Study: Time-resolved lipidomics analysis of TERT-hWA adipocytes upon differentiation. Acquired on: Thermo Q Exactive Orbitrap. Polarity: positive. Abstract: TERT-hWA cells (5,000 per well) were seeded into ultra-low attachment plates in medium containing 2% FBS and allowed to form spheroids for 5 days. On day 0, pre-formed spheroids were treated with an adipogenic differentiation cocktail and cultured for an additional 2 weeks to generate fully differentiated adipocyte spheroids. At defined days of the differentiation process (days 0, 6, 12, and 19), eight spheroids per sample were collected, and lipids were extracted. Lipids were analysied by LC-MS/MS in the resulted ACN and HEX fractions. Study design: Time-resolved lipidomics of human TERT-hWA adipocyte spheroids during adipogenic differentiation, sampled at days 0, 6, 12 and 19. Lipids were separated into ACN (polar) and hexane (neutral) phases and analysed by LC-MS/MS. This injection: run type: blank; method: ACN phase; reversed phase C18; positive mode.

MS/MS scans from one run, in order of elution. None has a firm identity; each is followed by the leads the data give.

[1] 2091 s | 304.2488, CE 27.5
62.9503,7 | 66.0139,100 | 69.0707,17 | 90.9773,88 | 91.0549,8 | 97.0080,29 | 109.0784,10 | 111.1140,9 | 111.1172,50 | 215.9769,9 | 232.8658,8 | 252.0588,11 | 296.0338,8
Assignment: The ion is C16H34NO4+. This scan alone may not settle the call. Much of the strong signal is not assigned to this ion. The spectrum may be mixed.

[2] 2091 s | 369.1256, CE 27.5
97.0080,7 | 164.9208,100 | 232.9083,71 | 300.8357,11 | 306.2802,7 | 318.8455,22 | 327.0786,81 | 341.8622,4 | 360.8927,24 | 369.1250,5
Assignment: The ion is C21H22O4P+. This scan alone may not settle the call. Much of the strong signal is not assigned to this ion. The spectrum may be mixed.

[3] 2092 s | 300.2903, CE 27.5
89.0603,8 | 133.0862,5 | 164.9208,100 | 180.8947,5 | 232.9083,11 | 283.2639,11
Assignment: Tentative composition C18H38NO2+. Much of the strong signal is not assigned to this ion. The spectrum may be mixed.

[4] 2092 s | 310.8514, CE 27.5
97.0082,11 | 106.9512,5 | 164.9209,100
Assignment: Reads as inorganic or metal-containing ion. This scan alone may not settle the call. (p = 0.78)

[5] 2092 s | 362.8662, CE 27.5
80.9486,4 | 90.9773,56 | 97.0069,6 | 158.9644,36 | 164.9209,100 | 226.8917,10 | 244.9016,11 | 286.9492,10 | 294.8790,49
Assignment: Reads as inorganic or metal-containing ion. (p = 0.80) The spectrum may be mixed.

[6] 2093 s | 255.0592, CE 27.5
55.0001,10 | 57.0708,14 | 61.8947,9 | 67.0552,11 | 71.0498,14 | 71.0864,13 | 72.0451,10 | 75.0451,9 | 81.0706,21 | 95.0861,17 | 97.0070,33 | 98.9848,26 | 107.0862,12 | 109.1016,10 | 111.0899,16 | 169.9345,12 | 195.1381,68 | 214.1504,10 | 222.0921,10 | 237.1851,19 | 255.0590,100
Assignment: Not annotated.

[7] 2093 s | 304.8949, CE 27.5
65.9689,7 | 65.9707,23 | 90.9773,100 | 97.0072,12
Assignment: Reads as inorganic or metal-containing ion. (p = 0.65)

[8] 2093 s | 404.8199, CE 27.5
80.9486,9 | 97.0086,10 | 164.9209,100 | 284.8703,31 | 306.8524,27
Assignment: Reads as inorganic or metal-containing ion. (p = 0.80)
